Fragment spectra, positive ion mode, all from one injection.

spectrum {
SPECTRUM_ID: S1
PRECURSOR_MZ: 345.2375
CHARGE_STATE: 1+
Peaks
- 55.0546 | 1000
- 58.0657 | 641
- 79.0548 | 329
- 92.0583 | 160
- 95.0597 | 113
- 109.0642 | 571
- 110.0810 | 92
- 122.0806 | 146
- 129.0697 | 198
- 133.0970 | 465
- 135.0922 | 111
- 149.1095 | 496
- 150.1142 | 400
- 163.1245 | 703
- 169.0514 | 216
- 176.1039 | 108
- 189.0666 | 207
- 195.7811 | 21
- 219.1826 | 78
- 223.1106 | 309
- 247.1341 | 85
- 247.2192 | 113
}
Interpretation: By mass alone: 133.0970 C5H13N2O2+, 129.0697 C10H9+, 55.0546 C4H7+. tR 10.8 min.

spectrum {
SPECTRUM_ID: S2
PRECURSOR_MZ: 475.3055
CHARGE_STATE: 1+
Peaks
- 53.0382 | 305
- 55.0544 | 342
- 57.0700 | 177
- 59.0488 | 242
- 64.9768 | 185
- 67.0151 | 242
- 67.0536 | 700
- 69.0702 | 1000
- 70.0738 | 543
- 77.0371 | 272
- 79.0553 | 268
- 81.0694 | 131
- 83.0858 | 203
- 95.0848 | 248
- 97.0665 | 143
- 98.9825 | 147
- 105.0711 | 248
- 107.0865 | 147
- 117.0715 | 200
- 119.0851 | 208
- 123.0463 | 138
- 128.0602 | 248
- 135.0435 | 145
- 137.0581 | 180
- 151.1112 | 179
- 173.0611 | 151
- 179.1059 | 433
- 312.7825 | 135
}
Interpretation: Ion formula probably C28H43O6+. tR 10.9 min.
Peaks:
- 179.1059 C11H15O2+
- 151.1112 C10H15O+
- 135.0435 C8H7O2+
- 119.0851 C9H11+
- 107.0865 C8H11+
- 95.0848 C7H11+
- 83.0858 C6H11+
- 81.0694 C6H9+
- 79.0553 C6H7+
- 69.0702 C5H9+
- 67.0536 C5H7+
- 59.0488 C3H7O+
- 57.0700 C4H9+
- 55.0544 C4H7+
- 53.0382 C4H5+

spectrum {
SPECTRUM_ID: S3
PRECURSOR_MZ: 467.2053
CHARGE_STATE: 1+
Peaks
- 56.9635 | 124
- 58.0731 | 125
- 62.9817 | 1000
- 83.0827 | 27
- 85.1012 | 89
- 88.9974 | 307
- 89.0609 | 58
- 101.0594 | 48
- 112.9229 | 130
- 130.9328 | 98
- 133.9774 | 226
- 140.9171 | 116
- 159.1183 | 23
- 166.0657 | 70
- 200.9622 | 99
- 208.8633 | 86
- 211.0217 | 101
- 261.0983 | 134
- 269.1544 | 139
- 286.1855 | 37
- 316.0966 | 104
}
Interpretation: By mass alone: 166.0657 C12H8N+, 85.1012 C6H13+. tR 10.8 min.

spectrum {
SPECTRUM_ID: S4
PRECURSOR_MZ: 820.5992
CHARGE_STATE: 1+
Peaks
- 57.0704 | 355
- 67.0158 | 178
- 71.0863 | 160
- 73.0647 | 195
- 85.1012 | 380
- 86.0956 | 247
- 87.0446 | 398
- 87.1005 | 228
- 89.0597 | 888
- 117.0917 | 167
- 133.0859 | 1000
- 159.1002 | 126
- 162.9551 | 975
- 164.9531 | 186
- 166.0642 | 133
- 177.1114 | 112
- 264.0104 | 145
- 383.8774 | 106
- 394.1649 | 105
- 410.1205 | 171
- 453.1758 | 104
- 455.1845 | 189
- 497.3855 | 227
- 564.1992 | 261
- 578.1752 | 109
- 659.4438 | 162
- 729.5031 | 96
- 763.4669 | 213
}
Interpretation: Ion formula probably C40H86NO15+. tR 10.7 min.
Peaks:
- 264.0104 C8H8O10+•
- 177.1114 C8H17O4+
- 133.0859 C6H13O3+
- 117.0917 C6H13O2+
- 89.0597 C4H9O2+
- 87.0446 C4H7O2+
- 85.1012 C6H13+
- 73.0647 C4H9O+
- 71.0863 C5H11+
- 57.0704 C4H9+

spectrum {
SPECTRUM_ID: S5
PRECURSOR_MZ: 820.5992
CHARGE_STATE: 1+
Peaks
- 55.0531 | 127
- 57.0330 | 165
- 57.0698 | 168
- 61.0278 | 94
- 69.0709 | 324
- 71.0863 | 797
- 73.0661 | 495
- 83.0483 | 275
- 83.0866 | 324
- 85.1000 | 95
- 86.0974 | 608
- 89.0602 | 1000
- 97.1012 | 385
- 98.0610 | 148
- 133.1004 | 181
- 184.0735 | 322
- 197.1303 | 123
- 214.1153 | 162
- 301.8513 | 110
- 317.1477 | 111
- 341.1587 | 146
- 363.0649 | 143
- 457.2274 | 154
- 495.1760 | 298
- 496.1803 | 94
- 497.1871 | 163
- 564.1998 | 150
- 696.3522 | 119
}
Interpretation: By mass alone: 97.1012 C7H13+, 89.0602 C4H9O2+, 57.0698 C4H9+. tR 10.7 min.

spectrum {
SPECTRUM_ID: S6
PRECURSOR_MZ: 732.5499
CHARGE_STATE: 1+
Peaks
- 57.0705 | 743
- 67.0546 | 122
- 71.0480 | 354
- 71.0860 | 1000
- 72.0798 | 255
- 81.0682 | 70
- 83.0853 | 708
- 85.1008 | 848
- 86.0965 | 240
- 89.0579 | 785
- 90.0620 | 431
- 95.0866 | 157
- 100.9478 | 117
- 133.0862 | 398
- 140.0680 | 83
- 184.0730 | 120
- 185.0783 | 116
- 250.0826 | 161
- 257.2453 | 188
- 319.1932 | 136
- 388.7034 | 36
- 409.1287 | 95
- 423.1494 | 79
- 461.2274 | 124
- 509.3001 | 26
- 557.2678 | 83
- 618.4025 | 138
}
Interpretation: Ion formula probably C36H78NO13+. This scan alone may not settle the call. tR 10.7 min.
Peaks:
- 319.1932 C22H25NO+•
- 184.0730 C9H12O4+•
- 133.0862 C6H13O3+
- 85.1008 C6H13+
- 83.0853 C6H11+
- 71.0860 C5H11+
- 67.0546 C5H7+
- 57.0705 C4H9+

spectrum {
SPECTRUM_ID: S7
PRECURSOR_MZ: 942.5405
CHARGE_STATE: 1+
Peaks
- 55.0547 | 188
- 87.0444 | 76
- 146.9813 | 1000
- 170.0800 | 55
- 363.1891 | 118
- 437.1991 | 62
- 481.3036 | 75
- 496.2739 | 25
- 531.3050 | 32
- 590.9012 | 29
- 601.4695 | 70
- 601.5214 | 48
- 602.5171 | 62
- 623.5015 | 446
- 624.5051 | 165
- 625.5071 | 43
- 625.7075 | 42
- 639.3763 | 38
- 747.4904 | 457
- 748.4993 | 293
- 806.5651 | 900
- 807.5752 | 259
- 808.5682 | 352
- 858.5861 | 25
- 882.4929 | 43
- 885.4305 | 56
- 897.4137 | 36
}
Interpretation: By mass alone: 87.0444 C4H7O2+, 55.0547 C4H7+. tR 10.9 min.

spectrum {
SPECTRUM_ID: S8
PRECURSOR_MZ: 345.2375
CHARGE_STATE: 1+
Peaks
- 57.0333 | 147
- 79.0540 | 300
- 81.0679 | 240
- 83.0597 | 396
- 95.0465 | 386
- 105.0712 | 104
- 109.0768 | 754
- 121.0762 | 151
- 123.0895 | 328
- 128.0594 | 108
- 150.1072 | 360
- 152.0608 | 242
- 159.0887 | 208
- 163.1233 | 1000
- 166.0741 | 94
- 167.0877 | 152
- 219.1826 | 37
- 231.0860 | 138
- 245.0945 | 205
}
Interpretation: By mass alone: 163.1233 C10H15N2+, 121.0762 C7H9N2+, 79.0540 C6H7+, 57.0333 C3H5O+. tR 10.8 min.

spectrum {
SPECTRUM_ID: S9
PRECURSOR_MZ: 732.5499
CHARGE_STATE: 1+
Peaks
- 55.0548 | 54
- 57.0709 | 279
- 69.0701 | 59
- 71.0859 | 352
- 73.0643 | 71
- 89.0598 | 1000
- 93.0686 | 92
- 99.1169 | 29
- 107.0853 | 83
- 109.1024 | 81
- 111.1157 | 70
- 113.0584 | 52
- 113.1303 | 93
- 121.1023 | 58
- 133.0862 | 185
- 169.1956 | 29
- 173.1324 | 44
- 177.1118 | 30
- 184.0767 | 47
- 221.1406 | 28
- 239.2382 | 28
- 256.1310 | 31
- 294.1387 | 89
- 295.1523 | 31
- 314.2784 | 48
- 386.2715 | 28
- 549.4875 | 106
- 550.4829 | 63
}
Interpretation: Ion C36H78NO13+, likely [M+NH4]+ of C36H74O13; structure open. This scan alone may not settle the call. tR 10.7 min.
Candidates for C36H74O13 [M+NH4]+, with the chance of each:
- CCCCCCCCCCCCOCCOCCOCCOCCOCCOCCOCCOCCOCCOCCOCCOCCO (32%)
- CCCCCCCOCCOCCOCCOCCOCCOCCOCCOCCOCCOCCOCCOCCOCCCCC (4%)
- CCCCCCCCOCCOCCOCCOCCOCCOCCOCCOCCOCCOCCOCCOCCOCCCC (3%)
- CCCCCCOCCOCCOCCOCCOCCOCCOCCOCCOCCOCCOCCOCCOCCCCCC (3%)
- something else (58%)
Peaks:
- 550.4829 C34H64NO4+
- 549.4875 C35H65O4+
- 184.0767 C12H10NO+
- 173.1324 C13H17+
- 133.0862 C6H13O3+
- 107.0853 C8H11+
- 89.0598 C4H9O2+
- 73.0643 C4H9O+
- 71.0859 C5H11+
- 69.0701 C5H9+
- 57.0709 C4H9+
- 55.0548 C4H7+

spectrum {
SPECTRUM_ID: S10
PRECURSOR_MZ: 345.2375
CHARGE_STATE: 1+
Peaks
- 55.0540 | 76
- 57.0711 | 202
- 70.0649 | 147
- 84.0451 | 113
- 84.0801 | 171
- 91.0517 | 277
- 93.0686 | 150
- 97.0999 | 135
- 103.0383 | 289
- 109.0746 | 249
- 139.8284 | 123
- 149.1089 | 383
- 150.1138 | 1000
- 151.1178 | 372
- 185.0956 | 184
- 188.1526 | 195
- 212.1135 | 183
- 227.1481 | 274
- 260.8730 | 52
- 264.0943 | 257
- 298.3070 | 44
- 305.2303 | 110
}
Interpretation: By mass alone: 70.0649 C4H8N+, 55.0540 C4H7+. tR 10.8 min.

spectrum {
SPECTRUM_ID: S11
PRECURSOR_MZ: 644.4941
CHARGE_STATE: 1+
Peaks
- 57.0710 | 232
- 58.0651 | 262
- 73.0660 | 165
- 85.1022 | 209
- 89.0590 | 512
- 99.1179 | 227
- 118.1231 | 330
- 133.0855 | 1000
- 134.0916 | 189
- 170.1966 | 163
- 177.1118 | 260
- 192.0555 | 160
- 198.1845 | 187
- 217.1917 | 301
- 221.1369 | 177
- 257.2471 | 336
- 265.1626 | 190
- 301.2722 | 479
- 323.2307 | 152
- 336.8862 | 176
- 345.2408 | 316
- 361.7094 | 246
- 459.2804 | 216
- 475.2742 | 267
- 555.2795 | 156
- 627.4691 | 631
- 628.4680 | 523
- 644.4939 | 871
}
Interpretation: Ion formula probably C32H70NO11+. Likely class: Organooxygen compounds. tR 10.8 min.
Peaks:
- 644.4939 C32H70NO11+ (precursor)
- 627.4691 C32H67O11+
- 459.2804 C20H43O11+
- 257.2471 C16H33O2+
- 198.1845 C12H24NO+
- 177.1118 C8H17O4+
- 133.0855 C6H13O3+
- 89.0590 C4H9O2+
- 85.1022 C6H13+

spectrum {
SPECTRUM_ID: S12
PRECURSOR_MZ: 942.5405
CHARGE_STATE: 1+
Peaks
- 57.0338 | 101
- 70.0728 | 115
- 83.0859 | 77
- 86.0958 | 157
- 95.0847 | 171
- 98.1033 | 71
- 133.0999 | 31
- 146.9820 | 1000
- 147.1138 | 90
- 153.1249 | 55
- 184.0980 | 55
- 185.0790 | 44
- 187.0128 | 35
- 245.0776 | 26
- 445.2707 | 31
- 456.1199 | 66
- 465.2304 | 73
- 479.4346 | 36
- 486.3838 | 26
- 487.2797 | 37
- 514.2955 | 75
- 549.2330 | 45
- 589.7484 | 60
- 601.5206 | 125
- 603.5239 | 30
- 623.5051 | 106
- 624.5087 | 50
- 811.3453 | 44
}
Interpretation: By mass alone: 83.0859 C6H11+, 57.0338 C3H5O+. tR 10.9 min.

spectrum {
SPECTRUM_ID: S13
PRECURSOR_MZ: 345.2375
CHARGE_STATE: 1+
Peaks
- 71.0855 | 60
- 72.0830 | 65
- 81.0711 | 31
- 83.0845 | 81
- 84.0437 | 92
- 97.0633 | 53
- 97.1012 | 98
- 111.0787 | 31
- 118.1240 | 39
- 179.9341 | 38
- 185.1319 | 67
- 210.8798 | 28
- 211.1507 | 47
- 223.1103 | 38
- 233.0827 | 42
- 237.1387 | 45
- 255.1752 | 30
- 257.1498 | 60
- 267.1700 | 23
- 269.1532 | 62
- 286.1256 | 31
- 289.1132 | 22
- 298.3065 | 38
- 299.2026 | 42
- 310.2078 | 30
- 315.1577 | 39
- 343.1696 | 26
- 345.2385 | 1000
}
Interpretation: By mass alone: 97.1012 C7H13+, 71.0855 C5H11+. tR 10.8 min.

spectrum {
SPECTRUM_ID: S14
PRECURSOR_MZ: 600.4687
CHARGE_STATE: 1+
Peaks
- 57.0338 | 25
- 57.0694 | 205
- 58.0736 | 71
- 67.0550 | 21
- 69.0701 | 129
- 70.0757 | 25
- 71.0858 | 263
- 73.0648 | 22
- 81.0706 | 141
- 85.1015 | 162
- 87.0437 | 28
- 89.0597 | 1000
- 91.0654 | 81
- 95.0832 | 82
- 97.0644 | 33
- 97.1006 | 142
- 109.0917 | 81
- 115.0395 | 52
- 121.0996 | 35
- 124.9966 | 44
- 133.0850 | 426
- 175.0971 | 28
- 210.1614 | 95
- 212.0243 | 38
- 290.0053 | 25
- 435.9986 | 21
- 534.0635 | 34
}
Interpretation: [M+NH4]+ of C30H62O10; probably Polidocanol, CCCCCCCCCCCCOCCOCCOCCOCCOCCOCCOCCOCCOCCO or a near isomer. Likely class: Organooxygen compounds. tR 10.8 min.
Candidates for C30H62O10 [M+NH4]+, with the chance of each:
- Polidocanol, CCCCCCCCCCCCOCCOCCOCCOCCOCCOCCOCCOCCOCCO (84%)
- something else (16%)
Peaks:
- 133.0850 C6H13O3+
- 115.0395 C5H7O3+
- 97.1006 C7H13+
- 89.0597 C4H9O2+
- 85.1015 C6H13+
- 81.0706 C6H9+
- 71.0858 C5H11+
- 69.0701 C5H9+
- 57.0694 C4H9+

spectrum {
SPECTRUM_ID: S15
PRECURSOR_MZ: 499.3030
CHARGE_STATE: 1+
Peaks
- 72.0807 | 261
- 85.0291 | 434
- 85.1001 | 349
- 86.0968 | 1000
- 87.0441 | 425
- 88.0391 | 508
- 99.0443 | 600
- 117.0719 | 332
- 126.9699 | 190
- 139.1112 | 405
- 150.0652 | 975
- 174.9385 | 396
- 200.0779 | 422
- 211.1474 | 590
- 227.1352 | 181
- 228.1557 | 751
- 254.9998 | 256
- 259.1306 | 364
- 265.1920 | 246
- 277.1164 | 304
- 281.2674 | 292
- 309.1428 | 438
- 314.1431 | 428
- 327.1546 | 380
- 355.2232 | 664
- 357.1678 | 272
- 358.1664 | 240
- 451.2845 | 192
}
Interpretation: By mass alone: 99.0443 C5H7O2+, 88.0391 C3H6NO2+, 87.0441 C4H7O2+, 86.0968 C5H12N+, 72.0807 C4H10N+. tR 10.8 min.

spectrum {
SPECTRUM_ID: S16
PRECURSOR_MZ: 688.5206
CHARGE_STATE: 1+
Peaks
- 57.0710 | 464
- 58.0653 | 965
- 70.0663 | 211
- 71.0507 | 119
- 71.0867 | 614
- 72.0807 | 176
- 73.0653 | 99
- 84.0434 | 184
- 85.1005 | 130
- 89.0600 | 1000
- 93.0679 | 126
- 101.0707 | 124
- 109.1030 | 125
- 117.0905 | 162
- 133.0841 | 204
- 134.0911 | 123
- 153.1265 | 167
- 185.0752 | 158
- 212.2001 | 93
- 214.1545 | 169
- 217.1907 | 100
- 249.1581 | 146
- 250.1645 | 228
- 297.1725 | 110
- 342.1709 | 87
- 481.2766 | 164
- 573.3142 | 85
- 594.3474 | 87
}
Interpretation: Ion formula probably C34H74NO12+. tR 10.7 min.
Peaks:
- 297.1725 C19H23NO2+•
- 250.1645 C11H24NO5+
- 212.2001 C13H26NO+
- 153.1265 C10H17O+
- 117.0905 C6H13O2+
- 89.0600 C4H9O2+
- 85.1005 C6H13+
- 73.0653 C4H9O+

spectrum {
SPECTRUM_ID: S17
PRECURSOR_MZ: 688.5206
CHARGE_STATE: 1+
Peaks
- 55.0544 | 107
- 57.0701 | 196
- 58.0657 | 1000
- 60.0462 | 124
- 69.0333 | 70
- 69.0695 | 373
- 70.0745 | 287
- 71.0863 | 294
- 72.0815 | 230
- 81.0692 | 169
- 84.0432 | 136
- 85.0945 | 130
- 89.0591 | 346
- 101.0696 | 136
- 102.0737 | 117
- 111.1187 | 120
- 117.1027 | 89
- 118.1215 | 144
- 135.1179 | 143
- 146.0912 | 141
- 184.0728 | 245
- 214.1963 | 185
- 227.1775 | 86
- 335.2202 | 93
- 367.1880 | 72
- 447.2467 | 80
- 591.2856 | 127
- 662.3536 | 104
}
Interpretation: Ion formula probably C34H74NO12+. This scan alone may not settle the call. tR 10.8 min.
Peaks:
- 184.0728 C9H12O4+•
- 135.1179 C10H15+
- 89.0591 C4H9O2+
- 81.0692 C6H9+
- 71.0863 C5H11+
- 69.0695 C5H9+
- 69.0333 C4H5O+
- 57.0701 C4H9+
- 55.0544 C4H7+

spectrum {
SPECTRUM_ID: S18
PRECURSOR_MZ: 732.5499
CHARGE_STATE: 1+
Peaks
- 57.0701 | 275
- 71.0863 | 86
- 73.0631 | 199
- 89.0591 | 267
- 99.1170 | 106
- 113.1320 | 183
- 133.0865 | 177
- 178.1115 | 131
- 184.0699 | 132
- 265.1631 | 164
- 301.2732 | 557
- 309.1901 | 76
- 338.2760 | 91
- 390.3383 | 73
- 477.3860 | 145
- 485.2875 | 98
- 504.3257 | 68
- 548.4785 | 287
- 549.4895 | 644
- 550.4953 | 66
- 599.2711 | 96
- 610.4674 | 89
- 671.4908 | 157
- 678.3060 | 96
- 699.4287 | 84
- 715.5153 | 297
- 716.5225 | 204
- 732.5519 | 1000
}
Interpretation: By mass alone: 99.1170 C7H15+, 57.0701 C4H9+. tR 10.7 min.

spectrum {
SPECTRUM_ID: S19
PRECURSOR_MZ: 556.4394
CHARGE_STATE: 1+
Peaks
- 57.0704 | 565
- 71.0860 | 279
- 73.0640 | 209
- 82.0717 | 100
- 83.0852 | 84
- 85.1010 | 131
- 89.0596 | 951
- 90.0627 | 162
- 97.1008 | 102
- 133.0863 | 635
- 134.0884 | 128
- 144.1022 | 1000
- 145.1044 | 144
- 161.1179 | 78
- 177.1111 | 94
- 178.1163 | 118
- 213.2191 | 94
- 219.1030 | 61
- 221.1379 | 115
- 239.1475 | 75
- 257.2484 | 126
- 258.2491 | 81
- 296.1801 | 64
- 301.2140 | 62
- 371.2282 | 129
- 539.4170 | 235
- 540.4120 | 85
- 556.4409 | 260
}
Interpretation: By mass alone: 144.1022 C7H14NO2+, 133.0863 C6H13O3+, 97.1008 C7H13+, 89.0596 C4H9O2+, 85.1010 C6H13+, 83.0852 C6H11+, 71.0860 C5H11+. tR 10.8 min.

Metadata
Source: Tolypocladium inflatum
MS platform: 6545 Q-TOF LC/MS
Preparation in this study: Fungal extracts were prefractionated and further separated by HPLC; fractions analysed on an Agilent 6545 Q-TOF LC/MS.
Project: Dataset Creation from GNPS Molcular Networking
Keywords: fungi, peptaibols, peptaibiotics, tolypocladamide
